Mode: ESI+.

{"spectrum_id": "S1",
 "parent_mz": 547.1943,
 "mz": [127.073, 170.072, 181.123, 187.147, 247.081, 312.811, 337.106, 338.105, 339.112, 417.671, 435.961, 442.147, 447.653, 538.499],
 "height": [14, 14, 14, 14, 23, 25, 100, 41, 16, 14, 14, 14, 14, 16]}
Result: Unknown. Eluted at 4.6 min.

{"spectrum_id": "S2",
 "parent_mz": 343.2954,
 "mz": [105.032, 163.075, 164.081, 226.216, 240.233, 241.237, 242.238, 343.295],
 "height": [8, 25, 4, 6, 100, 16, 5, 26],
 "ion": ["C7H5O+", "C10H11O2+ (loss of C9H28N2O)", "", "C14H28NO+ (loss of C5H11NO2)", "C15H30NO+ (loss of C4H9NO2)", "", "", "C19H39N2O3+ precursor"]}
Result: Tentative composition C19H39N2O3+. This ion alone may not settle the call. Eluted at 4.8 min.

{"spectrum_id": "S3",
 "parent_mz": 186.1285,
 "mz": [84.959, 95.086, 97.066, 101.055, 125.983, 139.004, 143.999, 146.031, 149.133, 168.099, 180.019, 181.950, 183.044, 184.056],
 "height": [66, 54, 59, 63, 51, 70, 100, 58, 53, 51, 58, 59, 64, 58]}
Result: Unknown. Eluted at 4.8 min.

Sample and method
Organism or sample type: Homo sapiens
MS platform: maXis (Bruker Daltonics maXis series)
Preparation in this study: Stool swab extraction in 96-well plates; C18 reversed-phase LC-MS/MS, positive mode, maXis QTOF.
Material: human stool
Project: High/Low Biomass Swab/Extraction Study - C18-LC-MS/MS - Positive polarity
